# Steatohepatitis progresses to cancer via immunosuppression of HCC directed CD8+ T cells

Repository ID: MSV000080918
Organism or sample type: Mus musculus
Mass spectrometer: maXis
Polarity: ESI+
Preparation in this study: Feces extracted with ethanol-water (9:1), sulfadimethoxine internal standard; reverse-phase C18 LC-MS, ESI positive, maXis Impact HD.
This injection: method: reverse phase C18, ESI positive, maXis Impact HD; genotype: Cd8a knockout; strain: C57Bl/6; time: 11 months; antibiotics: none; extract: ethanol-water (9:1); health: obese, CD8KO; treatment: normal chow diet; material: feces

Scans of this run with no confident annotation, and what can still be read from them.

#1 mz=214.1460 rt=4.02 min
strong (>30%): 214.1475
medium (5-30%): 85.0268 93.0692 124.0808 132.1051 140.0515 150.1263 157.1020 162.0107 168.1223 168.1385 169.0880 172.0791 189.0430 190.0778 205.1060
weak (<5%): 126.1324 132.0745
The ion is C11H20NO3+. A better scan would help confirm this.

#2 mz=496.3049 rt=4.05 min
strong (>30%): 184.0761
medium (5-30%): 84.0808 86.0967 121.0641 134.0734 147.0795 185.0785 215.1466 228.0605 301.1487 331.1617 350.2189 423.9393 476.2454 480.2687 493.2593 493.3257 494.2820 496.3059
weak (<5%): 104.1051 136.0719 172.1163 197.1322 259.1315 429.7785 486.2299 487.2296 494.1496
A weak lead: PC 15:0, C23H46NO8P, [M+H]+.
Fragment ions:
m/z 496.3059 C23H47NO8P+ (precursor)
m/z 215.1466 C15H19O+
m/z 147.0795 C10H11O+
m/z 121.0641 C8H9O+
m/z 86.0967 C5H12N+
m/z 84.0808 C5H10N+

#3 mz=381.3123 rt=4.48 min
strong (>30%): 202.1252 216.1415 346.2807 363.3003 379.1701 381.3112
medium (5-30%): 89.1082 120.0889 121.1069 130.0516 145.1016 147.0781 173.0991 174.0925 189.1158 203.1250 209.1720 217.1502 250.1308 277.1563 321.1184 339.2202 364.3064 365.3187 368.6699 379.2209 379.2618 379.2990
Tentative composition C22H41N2O3+. A better scan would help confirm this.
Fragment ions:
m/z 381.3112 C22H41N2O3+ (precursor)
m/z 363.3003 C22H39N2O2+
m/z 202.1252 C13H16NO+
m/z 174.0925 C11H12NO+
m/z 173.0991 C12H13O+
m/z 147.0781 C5H11N2O3+
m/z 145.1016 C11H13+
m/z 130.0516 C5H8NO3+
m/z 89.1082 C4H13N2+

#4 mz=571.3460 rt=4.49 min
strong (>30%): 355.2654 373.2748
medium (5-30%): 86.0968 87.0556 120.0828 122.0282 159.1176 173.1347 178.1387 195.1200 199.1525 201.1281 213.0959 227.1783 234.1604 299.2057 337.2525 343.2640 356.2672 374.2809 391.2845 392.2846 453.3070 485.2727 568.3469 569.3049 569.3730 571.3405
Losses from the precursor: C6H12O6 to 391.2845. By mass alone: 87.0556 C3H7N2O+, 86.0968 C5H12N+. No confident formula. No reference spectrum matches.

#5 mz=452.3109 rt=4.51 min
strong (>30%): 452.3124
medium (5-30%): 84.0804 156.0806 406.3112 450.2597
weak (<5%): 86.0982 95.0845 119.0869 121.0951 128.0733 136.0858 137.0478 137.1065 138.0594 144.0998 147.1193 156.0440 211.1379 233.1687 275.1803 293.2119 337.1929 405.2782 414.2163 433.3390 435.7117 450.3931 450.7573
Tentative composition C24H42N3O5+. A better scan would help confirm this.
Fragment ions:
m/z 452.3124 C24H42N3O5+ (precursor)
m/z 406.3112 C23H40N3O3+
m/z 405.2782 C23H37N2O4+
m/z 233.1687 C14H21N2O+
m/z 156.0806 C11H10N+
m/z 156.0440 C10H6NO+
m/z 147.1193 C11H15+
m/z 137.1065 C8H13N2+
m/z 119.0869 C9H11+
m/z 95.0845 C7H11+
m/z 86.0982 C5H12N+
m/z 84.0804 C5H10N+

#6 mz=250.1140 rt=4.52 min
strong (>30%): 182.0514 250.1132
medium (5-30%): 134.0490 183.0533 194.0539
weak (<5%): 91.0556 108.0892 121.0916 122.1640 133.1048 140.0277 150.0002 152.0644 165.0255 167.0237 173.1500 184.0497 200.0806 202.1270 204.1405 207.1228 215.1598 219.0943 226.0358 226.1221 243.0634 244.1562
[M+H]+ of C11H15N5S; best candidate, uncertain: N-(3-methylbut-2-enyl)-2-methylsulfanyl-7H-purin-6-amine, CSc1nc(NCC=C(C)C)c2[nH]cnc2n1. A better scan would help confirm this.
Fragment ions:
m/z 250.1132 C11H16N5S+ (precursor)
m/z 182.0514 C6H8N5S+
m/z 165.0255 C6H5N4S+
Structure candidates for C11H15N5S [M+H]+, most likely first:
54% N-(3-methylbut-2-enyl)-2-methylsulfanyl-7H-purin-6-amine, CSc1nc(NCC=C(C)C)c2[nH]cnc2n1
46% other

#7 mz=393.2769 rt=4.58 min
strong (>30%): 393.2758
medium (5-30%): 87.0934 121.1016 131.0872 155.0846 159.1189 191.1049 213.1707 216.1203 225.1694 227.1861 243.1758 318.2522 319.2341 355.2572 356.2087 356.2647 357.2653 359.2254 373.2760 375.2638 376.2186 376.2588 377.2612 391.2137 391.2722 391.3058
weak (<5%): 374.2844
Losses from the precursor: H2O to 375.2638. By mass alone: 87.0934 C4H11N2+. No confident formula. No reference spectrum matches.

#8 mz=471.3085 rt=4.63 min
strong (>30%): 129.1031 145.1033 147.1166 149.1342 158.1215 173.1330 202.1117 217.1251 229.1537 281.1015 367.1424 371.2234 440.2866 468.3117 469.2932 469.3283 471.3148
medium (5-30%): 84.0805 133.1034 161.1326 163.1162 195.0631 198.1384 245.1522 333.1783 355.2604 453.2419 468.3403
By mass alone: 149.1342 C11H17+, 84.0805 C5H10N+. Possible markers: 84.0805 (lysine or pipecolate immonium). No confident formula. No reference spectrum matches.

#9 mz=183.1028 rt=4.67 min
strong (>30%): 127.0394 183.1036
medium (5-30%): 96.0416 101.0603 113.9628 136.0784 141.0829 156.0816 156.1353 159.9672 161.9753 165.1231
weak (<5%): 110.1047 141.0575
C10H15O3+; most likely C10H14O3 as [M+H]+. No structure assigned. A better scan would help confirm this.
Fragment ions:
m/z 183.1036 C10H15O3+ (precursor)
m/z 127.0394 C6H7O3+
m/z 101.0603 C5H9O2+
Structure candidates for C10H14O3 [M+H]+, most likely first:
7% Fistupyrone, CC(C)CCc1cc(O)cc(=O)o1
5% 3-butoxy-2-methylpyran-4-one, CCCCOc1c(C)occc1=O
3% CCC(C)Cc1cc(O)cc(=O)o1 (in silico)
85% other

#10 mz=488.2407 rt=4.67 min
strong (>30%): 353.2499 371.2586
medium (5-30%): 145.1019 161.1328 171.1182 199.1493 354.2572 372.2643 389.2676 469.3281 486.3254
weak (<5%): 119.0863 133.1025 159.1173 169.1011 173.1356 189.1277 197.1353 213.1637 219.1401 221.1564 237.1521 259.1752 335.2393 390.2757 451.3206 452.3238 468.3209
Tentative composition C24H39O8S+. The selected precursor is its M+1 isotope peak.

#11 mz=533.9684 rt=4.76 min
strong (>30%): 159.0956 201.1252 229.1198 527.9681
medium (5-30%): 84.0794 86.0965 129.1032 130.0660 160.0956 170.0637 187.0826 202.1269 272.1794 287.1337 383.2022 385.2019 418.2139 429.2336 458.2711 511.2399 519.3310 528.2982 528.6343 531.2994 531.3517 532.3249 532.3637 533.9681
By mass alone: 86.0965 C5H12N+, 84.0794 C5H10N+. Possible markers: 86.0965 (leucine or isoleucine immonium). No confident formula. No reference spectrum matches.

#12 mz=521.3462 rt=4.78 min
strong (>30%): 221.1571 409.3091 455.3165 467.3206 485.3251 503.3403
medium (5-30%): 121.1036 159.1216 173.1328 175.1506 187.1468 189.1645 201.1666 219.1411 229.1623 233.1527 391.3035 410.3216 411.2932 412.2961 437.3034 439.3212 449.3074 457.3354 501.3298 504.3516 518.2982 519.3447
Tentative composition C30H49O7+.
Fragment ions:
m/z 503.3403 C30H47O6+
m/z 485.3251 C30H45O5+
m/z 467.3206 C30H43O4+
m/z 457.3354 C29H45O4+
m/z 455.3165 C29H43O4+
m/z 449.3074 C30H41O3+
m/z 439.3212 C29H43O3+
m/z 437.3034 C29H41O3+
m/z 411.2932 C27H39O3+
m/z 409.3091 C28H41O2+
m/z 233.1527 C15H21O2+
m/z 229.1623 C16H21O+
m/z 221.1571 C14H21O2+
m/z 219.1411 C14H19O2+
m/z 201.1666 C15H21+
m/z 189.1645 C14H21+
m/z 175.1506 C13H19+
m/z 173.1328 C13H17+
m/z 121.1036 C9H13+
Structure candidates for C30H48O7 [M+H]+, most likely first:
19% Platicodigenin, CC1(C)CCC2(C(=O)O)C(O)CC3(C)C(=CCC4C5(C)CC(O)C(O)C(CO)(CO)C5CCC43C)C2C1
81% other

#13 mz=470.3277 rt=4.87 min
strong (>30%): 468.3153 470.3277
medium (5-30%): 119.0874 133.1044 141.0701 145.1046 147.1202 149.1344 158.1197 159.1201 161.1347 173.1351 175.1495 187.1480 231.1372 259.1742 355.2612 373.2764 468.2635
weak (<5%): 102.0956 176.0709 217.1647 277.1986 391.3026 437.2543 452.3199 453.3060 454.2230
Losses from the precursor: H2O to 452.3199. By mass alone: 149.1344 C11H17+. Formula candidates: C26H48NO4S+, score 0.13. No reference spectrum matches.

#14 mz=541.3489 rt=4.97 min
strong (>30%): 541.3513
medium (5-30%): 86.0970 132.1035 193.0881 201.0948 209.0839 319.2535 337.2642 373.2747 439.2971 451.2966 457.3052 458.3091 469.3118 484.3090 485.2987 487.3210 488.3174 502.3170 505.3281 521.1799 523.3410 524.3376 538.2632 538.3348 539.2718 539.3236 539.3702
Losses from the precursor: H2O to 523.3410, 2 H2O to 505.3281, 3 H2O to 487.3210. Formula candidates: C28H49N2O8+, score 0.69; C35H45N2O3+, score 0.08. If right, neutral C28H48N2O8, [M+H]+. Assuming C28H49N2O8+: assigned ions: 523.3410 C28H47N2O7+, 505.3281 C28H45N2O6+, 487.3210 C28H43N2O5+, 469.3118 C28H41N2O4+, 458.3091 C24H44NO7+, 457.3052 C27H41N2O4+, 451.2966 C28H39N2O3+, 439.2971 C27H39N2O3+, 209.0839 C11H13O4+, 193.0881 C11H13O3+, 132.1035 C6H14NO2+, 86.0970 C5H12N+. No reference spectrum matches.

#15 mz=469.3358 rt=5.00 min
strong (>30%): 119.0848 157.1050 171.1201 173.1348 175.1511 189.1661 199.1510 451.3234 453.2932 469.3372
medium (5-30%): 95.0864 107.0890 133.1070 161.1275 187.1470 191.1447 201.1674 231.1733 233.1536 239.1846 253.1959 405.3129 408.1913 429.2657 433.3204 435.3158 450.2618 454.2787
Tentative composition C30H45O4+.

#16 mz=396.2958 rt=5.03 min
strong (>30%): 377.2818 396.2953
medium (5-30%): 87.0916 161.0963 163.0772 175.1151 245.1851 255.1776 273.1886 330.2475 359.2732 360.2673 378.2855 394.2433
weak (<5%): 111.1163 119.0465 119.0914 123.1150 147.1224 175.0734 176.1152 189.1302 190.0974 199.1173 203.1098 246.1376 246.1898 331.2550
Tentative composition C22H39N2O4+. The selected precursor is its M+1 isotope peak.

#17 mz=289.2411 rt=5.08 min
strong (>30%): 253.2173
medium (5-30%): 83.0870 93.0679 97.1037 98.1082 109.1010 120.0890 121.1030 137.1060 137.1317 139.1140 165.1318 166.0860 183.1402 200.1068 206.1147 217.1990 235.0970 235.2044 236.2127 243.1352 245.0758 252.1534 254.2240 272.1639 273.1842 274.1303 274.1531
The ion is C16H33O4+. A better scan would help confirm this.

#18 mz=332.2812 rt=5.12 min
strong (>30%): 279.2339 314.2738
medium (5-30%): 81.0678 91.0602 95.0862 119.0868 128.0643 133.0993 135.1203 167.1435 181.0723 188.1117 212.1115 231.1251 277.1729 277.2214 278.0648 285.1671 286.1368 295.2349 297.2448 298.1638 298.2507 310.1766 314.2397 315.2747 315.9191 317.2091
Tentative composition C18H38NO4+.
Fragment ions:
m/z 314.2738 C18H36NO3+
m/z 297.2448 C18H33O3+
m/z 279.2339 C18H31O2+
m/z 167.1435 C11H19O+
m/z 119.0868 C9H11+
m/z 95.0862 C7H11+

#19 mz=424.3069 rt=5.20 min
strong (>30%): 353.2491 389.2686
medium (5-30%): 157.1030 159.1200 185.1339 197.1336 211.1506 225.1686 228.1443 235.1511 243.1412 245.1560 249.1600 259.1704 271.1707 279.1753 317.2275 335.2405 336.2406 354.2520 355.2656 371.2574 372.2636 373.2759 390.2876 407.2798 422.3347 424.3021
Likely 3-alpha-7-beta-12-keto, CC(CCC(=O)O)C1CCC2C3C(O)CC4CC(O)CCC4(C)C3CC(=O)C12C or a close isomer (C24H38O5, [M+NH4]+).
Fragment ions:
m/z 407.2798 C24H39O5+
m/z 389.2686 C24H37O4+
m/z 371.2574 C24H35O3+
m/z 353.2491 C24H33O2+
m/z 335.2405 C24H31O+
m/z 211.1506 C16H19+
m/z 197.1336 C15H17+
m/z 185.1339 C14H17+
m/z 157.1030 C12H13+
Structure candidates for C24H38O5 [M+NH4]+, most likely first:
47% 3-alpha-7-beta-12-keto, CC(CCC(=O)O)C1CCC2C3C(O)CC4CC(O)CCC4(C)C3CC(=O)C12C
3% 3alpha,12beta-Dihydroxy-11-oxo-5beta-cholan-24-oic Acid, CC(CCC(=O)O)C1CCC2C3CCC4CC(O)CCC4(C)C3C(=O)C(O)C12C
50% other
